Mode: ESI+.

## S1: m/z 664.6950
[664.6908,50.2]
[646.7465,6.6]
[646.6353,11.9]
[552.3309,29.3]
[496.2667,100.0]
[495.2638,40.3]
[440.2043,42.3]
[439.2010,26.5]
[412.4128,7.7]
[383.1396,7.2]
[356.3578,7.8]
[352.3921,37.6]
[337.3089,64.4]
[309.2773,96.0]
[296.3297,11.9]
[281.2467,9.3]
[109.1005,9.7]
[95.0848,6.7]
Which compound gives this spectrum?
Low-mass fragments fit 109.1005 C8H13+, 95.0848 C7H11+. No formula scored well. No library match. It comes off at 66.3 min.

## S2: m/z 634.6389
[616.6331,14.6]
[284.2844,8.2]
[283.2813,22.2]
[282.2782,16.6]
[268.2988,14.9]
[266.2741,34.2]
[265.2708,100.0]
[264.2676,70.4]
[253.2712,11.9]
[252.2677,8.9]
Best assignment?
Tentative composition C42H82NO2+. The selected precursor is its M+2 isotope peak. It comes off at 66.6 min.

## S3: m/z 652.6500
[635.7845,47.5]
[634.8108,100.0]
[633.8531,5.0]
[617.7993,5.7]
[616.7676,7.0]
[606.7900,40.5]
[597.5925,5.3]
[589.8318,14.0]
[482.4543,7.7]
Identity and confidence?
Reads as inorganic or metal-containing ion. Estimated probability 0.65. It comes off at 66.6 min.

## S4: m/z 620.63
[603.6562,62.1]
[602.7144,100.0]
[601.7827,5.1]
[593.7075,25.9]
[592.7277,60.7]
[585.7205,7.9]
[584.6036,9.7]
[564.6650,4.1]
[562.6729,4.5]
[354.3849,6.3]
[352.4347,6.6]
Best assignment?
Reads as inorganic or metal-containing ion. This scan alone may not settle the call. Estimated probability 0.78. It comes off at 66.7 min.

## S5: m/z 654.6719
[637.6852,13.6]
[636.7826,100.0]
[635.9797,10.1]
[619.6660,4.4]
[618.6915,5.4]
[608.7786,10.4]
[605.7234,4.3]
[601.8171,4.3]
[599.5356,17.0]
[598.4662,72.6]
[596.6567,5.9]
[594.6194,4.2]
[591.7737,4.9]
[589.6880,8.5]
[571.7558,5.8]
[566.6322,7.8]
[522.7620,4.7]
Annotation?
Reads as inorganic or metal-containing ion. Estimated probability 0.65. It comes off at 67.3 min.

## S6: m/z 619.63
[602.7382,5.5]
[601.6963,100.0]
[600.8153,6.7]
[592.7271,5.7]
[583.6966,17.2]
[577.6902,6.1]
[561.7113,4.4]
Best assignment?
Reads as inorganic or metal-containing ion. Estimated probability 0.65. It comes off at 67.4 min.

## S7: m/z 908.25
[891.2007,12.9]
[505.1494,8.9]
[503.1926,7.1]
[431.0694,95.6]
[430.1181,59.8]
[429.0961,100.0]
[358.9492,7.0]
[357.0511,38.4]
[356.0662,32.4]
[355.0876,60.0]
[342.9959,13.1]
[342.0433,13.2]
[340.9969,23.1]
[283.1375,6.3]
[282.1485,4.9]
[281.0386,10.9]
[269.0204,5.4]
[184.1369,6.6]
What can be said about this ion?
Reads as siloxane background ion. This scan alone may not settle the call. Estimated probability 0.93. It comes off at 67.4 min.

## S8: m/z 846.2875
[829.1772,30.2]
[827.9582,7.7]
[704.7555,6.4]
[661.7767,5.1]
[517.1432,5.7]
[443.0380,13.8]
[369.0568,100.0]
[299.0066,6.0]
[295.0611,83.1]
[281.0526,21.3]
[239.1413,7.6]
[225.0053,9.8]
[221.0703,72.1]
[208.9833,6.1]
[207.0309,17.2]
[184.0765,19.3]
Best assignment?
Reads as siloxane background ion. This scan alone may not settle the call. Estimated probability 0.93. It comes off at 67.4 min.

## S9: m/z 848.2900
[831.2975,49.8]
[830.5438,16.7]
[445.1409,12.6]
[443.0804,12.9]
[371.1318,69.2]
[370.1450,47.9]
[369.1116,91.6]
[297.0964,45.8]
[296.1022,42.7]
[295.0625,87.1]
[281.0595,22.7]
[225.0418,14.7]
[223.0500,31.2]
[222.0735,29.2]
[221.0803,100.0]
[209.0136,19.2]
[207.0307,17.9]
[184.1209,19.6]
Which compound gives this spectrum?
Reads as siloxane background ion. This scan alone may not settle the call. Estimated probability 0.93. It comes off at 67.4 min.

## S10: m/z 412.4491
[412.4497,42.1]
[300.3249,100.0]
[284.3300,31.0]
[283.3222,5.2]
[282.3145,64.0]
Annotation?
No formula scored well. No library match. It comes off at 67.7 min.

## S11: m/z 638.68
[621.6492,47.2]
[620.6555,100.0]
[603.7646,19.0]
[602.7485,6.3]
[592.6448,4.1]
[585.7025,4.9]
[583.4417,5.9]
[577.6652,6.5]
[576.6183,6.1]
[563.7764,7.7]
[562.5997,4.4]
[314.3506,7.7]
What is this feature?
Reads as inorganic or metal-containing ion. Estimated probability 0.65. It comes off at 67.7 min.

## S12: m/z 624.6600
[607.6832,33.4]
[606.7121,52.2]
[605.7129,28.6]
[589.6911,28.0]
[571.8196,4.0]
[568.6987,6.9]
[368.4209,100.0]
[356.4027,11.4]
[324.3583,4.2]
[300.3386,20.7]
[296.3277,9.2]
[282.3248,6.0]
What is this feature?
Reads as inorganic or metal-containing ion. This scan alone may not settle the call. Estimated probability 0.77. It comes off at 67.8 min.

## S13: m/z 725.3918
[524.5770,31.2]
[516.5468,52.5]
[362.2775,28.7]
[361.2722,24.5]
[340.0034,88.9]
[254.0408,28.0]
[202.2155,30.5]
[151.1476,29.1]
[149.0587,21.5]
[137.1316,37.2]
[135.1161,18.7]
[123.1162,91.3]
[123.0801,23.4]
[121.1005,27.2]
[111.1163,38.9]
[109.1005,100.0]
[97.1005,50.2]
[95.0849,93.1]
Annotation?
Low-mass fragments fit 151.1476 C11H19+, 137.1316 C10H17+, 135.1161 C10H15+, 123.1162 C9H15+, 121.1005 C9H13+, 111.1163 C8H15+, 109.1005 C8H13+, 97.1005 C7H13+, 95.0849 C7H11+. No formula scored well. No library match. It comes off at 67.8 min.

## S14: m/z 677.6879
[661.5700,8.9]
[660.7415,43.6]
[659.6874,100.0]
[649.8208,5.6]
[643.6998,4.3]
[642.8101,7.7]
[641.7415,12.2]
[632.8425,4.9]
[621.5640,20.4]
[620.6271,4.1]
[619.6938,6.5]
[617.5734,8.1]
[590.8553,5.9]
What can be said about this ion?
Reads as inorganic or metal-containing ion. Estimated probability 0.65. It comes off at 67.9 min.

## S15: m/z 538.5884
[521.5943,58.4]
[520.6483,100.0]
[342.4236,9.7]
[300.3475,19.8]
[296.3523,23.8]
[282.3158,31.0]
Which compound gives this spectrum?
Reads as inorganic or metal-containing ion. Estimated probability 0.80. It comes off at 67.9 min.

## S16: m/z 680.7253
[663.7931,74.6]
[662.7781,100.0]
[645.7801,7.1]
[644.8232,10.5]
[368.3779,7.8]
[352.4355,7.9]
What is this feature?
Reads as inorganic or metal-containing ion. This scan alone may not settle the call. Estimated probability 0.78. It comes off at 68.0 min.

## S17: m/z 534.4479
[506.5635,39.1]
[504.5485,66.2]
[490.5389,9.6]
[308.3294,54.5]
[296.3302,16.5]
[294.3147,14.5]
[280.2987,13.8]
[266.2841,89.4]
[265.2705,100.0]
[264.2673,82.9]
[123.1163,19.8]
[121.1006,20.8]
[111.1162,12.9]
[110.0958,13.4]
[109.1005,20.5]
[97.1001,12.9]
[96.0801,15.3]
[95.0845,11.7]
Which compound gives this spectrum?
Low-mass fragments fit 123.1163 C9H15+, 121.1006 C9H13+, 111.1162 C8H15+, 110.0958 C7H12N+, 109.1005 C8H13+, 97.1001 C7H13+, 96.0801 C6H10N+, 95.0845 C7H11+. No formula scored well. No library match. It comes off at 68.1 min.

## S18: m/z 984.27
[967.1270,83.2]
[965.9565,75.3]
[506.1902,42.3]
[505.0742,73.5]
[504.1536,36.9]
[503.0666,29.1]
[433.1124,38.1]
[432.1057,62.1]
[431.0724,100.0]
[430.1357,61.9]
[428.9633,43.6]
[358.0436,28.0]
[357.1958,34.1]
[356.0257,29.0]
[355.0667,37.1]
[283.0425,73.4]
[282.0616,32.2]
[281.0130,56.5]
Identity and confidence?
Reads as siloxane background ion. This scan alone may not settle the call. Estimated probability 0.93. It comes off at 68.5 min.

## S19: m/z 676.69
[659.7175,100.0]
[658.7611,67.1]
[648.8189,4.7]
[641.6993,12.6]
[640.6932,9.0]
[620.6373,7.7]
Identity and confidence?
Reads as inorganic or metal-containing ion. Estimated probability 0.65. It comes off at 68.6 min.

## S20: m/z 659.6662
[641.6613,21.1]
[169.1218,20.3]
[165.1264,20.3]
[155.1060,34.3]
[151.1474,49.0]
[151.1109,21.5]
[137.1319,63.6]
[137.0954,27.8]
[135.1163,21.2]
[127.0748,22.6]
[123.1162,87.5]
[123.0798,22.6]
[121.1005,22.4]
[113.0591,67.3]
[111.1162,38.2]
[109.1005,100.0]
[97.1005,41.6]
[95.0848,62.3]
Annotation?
Low-mass fragments fit 151.1474 C11H19+, 137.1319 C10H17+, 135.1163 C10H15+, 123.1162 C9H15+, 121.1005 C9H13+, 111.1162 C8H15+, 109.1005 C8H13+, 97.1005 C7H13+, 95.0848 C7H11+. No formula scored well. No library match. It comes off at 68.6 min.

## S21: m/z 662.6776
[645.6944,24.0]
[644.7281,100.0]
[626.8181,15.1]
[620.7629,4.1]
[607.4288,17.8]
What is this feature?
Reads as inorganic or metal-containing ion. Estimated probability 0.65. It comes off at 68.6 min.

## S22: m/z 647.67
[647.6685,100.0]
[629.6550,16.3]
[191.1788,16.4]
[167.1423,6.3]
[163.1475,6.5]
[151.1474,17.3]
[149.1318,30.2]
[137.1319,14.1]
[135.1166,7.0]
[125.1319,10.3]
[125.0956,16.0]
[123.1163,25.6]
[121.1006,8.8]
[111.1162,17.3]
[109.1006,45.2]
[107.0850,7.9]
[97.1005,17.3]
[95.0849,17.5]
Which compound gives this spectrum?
Low-mass fragments fit 163.1475 C12H19+, 151.1474 C11H19+, 149.1318 C11H17+, 137.1319 C10H17+, 135.1166 C10H15+, 125.1319 C9H17+, 123.1163 C9H15+, 121.1006 C9H13+, 111.1162 C8H15+, 109.1006 C8H13+, 107.0850 C8H11+, 97.1005 C7H13+, 95.0849 C7H11+. No formula scored well. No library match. It comes off at 68.6 min.

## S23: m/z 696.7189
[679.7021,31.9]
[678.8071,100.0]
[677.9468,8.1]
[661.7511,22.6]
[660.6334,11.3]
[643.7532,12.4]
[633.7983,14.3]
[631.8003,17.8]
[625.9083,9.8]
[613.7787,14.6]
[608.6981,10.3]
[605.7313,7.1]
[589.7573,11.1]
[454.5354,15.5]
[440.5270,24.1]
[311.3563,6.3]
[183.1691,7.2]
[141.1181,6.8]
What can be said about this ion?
Reads as inorganic or metal-containing ion. Estimated probability 0.65. It comes off at 68.9 min.

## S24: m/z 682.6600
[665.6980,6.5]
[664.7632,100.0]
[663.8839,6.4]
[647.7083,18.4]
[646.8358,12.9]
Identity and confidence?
Reads as inorganic or metal-containing ion. Estimated probability 0.65. It comes off at 69.2 min.

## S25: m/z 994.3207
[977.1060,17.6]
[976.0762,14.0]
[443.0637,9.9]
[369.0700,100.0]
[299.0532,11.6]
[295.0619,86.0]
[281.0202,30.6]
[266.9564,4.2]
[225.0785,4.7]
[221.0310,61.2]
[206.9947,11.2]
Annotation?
Reads as siloxane background ion. This scan alone may not settle the call. Estimated probability 0.93. It comes off at 69.2 min.

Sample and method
Sample origin: Homo sapiens
Instrument: LTQ Orbitrap Velos
Study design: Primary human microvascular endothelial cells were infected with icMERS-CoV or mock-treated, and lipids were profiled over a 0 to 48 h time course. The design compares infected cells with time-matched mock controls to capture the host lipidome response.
Extract: MPLEx chloroform phase (lipids)
Treatment: icMERS-CoV infection
Time: 0 h
Material: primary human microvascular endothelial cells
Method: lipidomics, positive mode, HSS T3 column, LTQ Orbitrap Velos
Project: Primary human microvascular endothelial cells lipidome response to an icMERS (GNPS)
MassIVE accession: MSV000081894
